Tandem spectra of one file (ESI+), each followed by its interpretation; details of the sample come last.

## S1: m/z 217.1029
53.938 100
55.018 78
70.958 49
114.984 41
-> Likely inorganic or metal-containing ion. A better scan would help confirm this. Retention time: 1787 s. Energy setting: 20.

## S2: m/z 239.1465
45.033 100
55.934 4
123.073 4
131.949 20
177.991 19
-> C10H23O6+; most likely C10H22O6 as [M+H]+. No structure assigned. A better scan would help confirm this. Retention time: 1787 s. Energy setting: 20.
Ranked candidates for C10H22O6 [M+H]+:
  pentaethylene glycol, OCCOCCOCCOCCOCCO, p=27%
  none of these, p=73%

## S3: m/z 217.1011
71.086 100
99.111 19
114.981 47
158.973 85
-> Likely inorganic or metal-containing ion. A better scan would help confirm this. Retention time: 1788 s. Energy setting: 20.

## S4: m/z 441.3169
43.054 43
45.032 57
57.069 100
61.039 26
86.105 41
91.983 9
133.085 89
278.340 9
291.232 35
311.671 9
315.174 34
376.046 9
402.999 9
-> Fragments with one fitting formula: 133.085 C6H13O3+, 57.069 C4H9+, 43.054 C3H7+. Commonly read as 133.085 (polyethylene glycol unit), though other structures fit. Retention time: 1788 s. Energy setting: 20.

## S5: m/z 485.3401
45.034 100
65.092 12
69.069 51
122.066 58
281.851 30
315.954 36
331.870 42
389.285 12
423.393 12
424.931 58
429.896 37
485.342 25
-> Fragments with one fitting formula: 69.069 C5H9+, 45.034 C2H5O+. Retention time: 1788 s. Energy setting: 20.

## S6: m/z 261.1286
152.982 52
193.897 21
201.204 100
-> Ion formula probably C10H22NaO6+. This ion alone may not settle the call. Much of the strong signal is not assigned to this ion. Retention time: 1788 s. Energy setting: 20.

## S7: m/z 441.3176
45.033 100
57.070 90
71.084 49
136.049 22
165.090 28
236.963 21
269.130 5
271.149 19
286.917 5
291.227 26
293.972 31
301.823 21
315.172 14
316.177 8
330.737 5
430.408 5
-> Fragments with one fitting formula: 165.090 C10H13O2+, 57.070 C4H9+, 45.033 C2H5O+. Retention time: 1789 s. Energy setting: 20.

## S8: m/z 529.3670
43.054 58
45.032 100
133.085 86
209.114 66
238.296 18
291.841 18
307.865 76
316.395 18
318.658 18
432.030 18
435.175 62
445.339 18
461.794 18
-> Fragments with one fitting formula: 133.085 C6H13O3+, 43.054 C3H7+. Commonly read as 133.085 (polyethylene glycol unit), though other structures fit. Retention time: 1789 s. Energy setting: 20.

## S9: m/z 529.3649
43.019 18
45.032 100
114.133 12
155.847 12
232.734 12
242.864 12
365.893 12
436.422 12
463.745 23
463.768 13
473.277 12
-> Tentative formulas, best first: C27H54N4O2PS+ (29% of fragment height). Retention time: 1790 s. Energy setting: 20.

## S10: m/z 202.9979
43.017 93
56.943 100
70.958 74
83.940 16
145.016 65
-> Likely inorganic or metal-containing ion. A better scan would help confirm this. Retention time: 1790 s. Energy setting: 20.

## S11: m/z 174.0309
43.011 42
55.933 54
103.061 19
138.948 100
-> Likely inorganic or metal-containing ion. Retention time: 1790 s. Energy setting: 20.

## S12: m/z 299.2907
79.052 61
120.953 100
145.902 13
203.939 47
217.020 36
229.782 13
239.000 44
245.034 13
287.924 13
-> Ion formula probably C19H39O2+. A better scan would help confirm this. Much of the strong signal is not assigned to this ion. Retention time: 1790 s. Energy setting: 20.

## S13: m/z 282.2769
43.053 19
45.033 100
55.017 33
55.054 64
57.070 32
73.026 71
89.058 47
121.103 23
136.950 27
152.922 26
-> Peaks explained: 57.070 C4H9+, 55.054 C4H7+, 55.017 C3H3O+, 45.033 C2H5O+. Ion formula probably C18H36NO+. Retention time: 1791 s. Energy setting: 20.

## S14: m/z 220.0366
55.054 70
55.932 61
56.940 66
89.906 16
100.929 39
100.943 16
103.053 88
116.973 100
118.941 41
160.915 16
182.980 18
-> Likely inorganic or metal-containing ion. Retention time: 1791 s. Energy setting: 20.

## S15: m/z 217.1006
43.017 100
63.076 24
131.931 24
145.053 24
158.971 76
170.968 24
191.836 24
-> Likely inorganic or metal-containing ion. A better scan would help confirm this. Retention time: 1791 s. Energy setting: 20.

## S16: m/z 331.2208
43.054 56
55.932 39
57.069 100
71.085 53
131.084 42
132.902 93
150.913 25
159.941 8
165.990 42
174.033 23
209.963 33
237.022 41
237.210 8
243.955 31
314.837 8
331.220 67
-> Fragments with one fitting formula: 71.085 C5H11+, 57.069 C4H9+, 43.054 C3H7+. Retention time: 1791 s. Energy setting: 20.

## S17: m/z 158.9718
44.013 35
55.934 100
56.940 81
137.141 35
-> Likely inorganic or metal-containing ion. Retention time: 1791 s. Energy setting: 20.

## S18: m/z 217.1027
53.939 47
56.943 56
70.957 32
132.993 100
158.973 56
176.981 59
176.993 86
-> Likely inorganic or metal-containing ion. A better scan would help confirm this. Retention time: 1791 s. Energy setting: 20.

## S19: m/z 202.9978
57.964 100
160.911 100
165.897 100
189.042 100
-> Likely inorganic or metal-containing ion. Retention time: 1791 s. Energy setting: 20.

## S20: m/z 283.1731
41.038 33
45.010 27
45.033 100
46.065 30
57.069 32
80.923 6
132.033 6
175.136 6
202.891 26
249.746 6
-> Ion formula probably C12H27O7+. A better scan would help confirm this. The spectrum may be mixed. Retention time: 1792 s. Energy setting: 20.
Ranked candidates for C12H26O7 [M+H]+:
  Hexaethylene glycol, OCCOCCOCCOCCOCCOCCO, p=28%
  none of these, p=72%

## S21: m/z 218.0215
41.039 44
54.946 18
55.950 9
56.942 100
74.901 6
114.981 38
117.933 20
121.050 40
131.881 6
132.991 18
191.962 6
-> Likely inorganic or metal-containing ion. Retention time: 1792 s. Energy setting: 20.

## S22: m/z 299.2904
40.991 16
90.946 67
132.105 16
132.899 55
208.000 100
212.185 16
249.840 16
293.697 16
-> Ion formula probably C19H39O2+. A better scan would help confirm this. Much of the strong signal is not assigned to this ion. The spectrum may be mixed. Retention time: 1793 s. Energy setting: 20.

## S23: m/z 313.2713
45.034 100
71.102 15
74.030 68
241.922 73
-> The ion is C19H37O3+. A better scan would help confirm this. Retention time: 1793 s. Energy setting: 20.

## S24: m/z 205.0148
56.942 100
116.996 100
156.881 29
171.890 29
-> Likely inorganic or metal-containing ion. Retention time: 1794 s. Energy setting: 20.

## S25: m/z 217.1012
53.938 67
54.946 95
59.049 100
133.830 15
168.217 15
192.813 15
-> Likely inorganic or metal-containing ion. A better scan would help confirm this. Retention time: 1794 s. Energy setting: 20.

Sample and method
Organism: Homo sapiens
Instrument: Bruker TIMS tof MS
Preparation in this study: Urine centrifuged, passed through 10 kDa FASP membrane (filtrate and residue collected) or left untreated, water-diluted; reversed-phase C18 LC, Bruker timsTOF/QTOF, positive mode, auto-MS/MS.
Material: urine
Extract: FASP residue (concentrate)
Sample: chromatography: Reversed phase; Bruker Intensity Solo 1.8 C18-2 (2.1 × 100 mm 1.8 μm 90 Å)
Dataset: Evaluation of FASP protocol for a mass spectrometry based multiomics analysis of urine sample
